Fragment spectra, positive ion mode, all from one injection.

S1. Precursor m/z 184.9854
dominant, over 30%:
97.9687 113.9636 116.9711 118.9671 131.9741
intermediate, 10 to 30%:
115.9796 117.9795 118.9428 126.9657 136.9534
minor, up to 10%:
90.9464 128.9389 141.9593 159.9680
Likely inorganic or metal-containing ion. This scan alone may not settle the call. Estimated probability 0.60. It comes off at 796 s.

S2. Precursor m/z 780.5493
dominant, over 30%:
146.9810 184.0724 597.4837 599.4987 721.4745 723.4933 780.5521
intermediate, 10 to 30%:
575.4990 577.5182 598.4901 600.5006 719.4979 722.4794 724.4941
Tentatively the lipid PC 34:2 (C42H80NO8P, [M+Na]+). Estimated probability 0.58. It comes off at 710 s.
Assigned peaks: 146.9810: C2H5NaO4P+; 719.4979: C40H73NaO7P+ loss of C2H7NO; 721.4745: C39H71NaO8P+ loss of C3H9N; 723.4933: C39H73NaO8P+ loss of C3H7N; 780.5521: precursor

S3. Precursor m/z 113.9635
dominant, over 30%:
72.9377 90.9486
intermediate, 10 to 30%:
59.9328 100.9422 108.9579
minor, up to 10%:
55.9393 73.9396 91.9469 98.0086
Likely inorganic or metal-containing ion. Estimated probability 0.80. It comes off at 797 s.

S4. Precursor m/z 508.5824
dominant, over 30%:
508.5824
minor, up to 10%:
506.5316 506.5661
Best ion formula, uncertain: C35H74N+. It comes off at 753 s.

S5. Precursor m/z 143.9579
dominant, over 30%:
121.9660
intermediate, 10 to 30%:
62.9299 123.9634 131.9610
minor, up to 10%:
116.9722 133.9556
Likely inorganic or metal-containing ion. Estimated probability 0.80. It comes off at 732 s.

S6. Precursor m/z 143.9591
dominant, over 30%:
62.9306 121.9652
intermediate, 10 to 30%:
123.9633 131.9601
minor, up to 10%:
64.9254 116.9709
Likely inorganic or metal-containing ion. Estimated probability 0.80. It comes off at 699 s.

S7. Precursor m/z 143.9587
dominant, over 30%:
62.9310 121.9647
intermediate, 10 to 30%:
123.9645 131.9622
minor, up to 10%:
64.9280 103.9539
Likely inorganic or metal-containing ion. Estimated probability 0.80. It comes off at 773 s.

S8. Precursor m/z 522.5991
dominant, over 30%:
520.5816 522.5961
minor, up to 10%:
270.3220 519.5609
Composition C36H76N+; not identified further. It comes off at 759 s.

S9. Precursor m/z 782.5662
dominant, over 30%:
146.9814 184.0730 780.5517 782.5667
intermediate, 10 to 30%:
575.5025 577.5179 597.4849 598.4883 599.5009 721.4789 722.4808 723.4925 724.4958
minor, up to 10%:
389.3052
Best ion formula, uncertain: C42H82NNaO8P+. Estimated probability 0.86. It comes off at 788 s.
Assigned peaks: 146.9814: C2H5NaO4P+; 723.4925: C39H73NaO8P+ loss of C3H9N; 782.5667: precursor

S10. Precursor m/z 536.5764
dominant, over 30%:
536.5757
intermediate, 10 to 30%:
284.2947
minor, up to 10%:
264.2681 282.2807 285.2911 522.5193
Best ion formula, uncertain: C36H74NO+. Estimated probability 0.82. It comes off at 699 s.
Assigned peaks: 264.2681: C18H34N+; 282.2807: C18H36NO+; 284.2947: C18H38NO+; 536.5757: precursor
Candidates for C36H73NO [M+H]+, with the chance of each: N-octadecyloctadecanamide, CCCCCCCCCCCCCCCCCCNC(=O)CCCCCCCCCCCCCCCCC: 0.33; 16-methyl-N-(16-methylheptadecyl)heptadecanamide, CC(C)CCCCCCCCCCCCCCCNC(=O)CCCCCCCCCCCCCCC(C)C: 0.07; other: 0.60

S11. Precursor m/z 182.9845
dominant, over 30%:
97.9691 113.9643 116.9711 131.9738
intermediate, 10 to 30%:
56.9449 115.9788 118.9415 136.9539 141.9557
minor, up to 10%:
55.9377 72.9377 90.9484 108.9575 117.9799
Likely inorganic or metal-containing ion. Estimated probability 0.80. It comes off at 800 s.

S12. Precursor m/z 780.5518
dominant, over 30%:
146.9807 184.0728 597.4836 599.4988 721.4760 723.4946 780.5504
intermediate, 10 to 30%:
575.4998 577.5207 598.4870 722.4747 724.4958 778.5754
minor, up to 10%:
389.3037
Tentatively the lipid PC 34:2 (C42H80NO8P, [M+Na]+). Estimated probability 0.58. It comes off at 750 s.
Assigned peaks: 146.9807: C2H5NaO4P+; 721.4760: C39H71NaO8P+ loss of C3H9N; 722.4747: C38H70NNaO8P+ loss of C4H10; 723.4946: C39H73NaO8P+ loss of C3H7N; 780.5504: precursor

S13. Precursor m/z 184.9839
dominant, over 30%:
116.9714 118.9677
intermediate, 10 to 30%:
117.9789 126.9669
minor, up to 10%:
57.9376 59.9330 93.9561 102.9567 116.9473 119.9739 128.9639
Likely inorganic or metal-containing ion. Estimated probability 0.80. It comes off at 706 s.

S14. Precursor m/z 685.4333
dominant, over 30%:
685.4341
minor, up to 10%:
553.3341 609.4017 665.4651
Best ion formula, uncertain: C42H63NaO4P+. Another ion of the same compound would help confirm this. It comes off at 705 s.

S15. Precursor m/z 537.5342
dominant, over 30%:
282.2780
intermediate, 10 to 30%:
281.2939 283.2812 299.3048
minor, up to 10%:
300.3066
Tentatively N-[2-(hexadecanoylamino)ethyl]hexadecanamide, CCCCCCCCCCCCCCCC(=O)NCCNC(=O)CCCCCCCCCCCCCCC or a related isomer (C34H68N2O2, [M+H]+). Estimated probability 0.68. It comes off at 717 s.
Assigned peaks: 281.2939: C18H37N2+; 282.2780: C18H36NO+; 299.3048: C18H39N2O+
Candidates for C34H68N2O2 [M+H]+, with the chance of each: N-[2-(hexadecanoylamino)ethyl]hexadecanamide, CCCCCCCCCCCCCCCC(=O)NCCNC(=O)CCCCCCCCCCCCCCC: 0.68; other: 0.32

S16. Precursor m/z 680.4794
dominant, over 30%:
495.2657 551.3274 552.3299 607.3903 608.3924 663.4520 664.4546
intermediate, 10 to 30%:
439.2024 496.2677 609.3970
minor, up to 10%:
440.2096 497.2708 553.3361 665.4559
Best ion formula, uncertain: C42H67NO4P+. Likely class: Organic phosphoric acids and derivatives. Estimated probability 0.86. It comes off at 708 s.
Assigned peaks: 439.2024: C26H32O4P+; 495.2657: C30H40O4P+ loss of C12H27N; 551.3274: C34H48O4P+ loss of C8H19N; 607.3903: C38H56O4P+ loss of C4H11N; 663.4520: C42H64O4P+ loss of NH3; 664.4546: C41H63NO4P+ loss of CH4

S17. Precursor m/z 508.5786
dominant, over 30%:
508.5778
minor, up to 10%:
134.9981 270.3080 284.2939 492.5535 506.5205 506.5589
Composition C35H74N+; not identified further. This scan alone may not settle the call. It comes off at 714 s.

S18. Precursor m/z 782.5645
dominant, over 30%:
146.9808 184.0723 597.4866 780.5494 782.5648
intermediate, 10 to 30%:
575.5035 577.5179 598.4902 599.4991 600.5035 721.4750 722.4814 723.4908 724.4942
Best ion formula, uncertain: C42H82NNaO8P+. Likely class: Glycerophospholipids. Estimated probability 0.86. It comes off at 705 s.
Assigned peaks: 146.9808: C2H5NaO4P+; 723.4908: C39H73NaO8P+ loss of C3H9N; 782.5648: precursor

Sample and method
Source given for the study: food metagenome
Instrument: maXis
Study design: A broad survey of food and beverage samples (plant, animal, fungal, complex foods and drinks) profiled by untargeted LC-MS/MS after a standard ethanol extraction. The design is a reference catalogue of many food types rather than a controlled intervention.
Setting: solid material, frozen
Material: Ground_beef_raw
Extract: ethanol-water (19:1)
Method: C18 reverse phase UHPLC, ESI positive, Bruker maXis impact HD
Dataset: GFOP - Food - Beverage - Data set 1
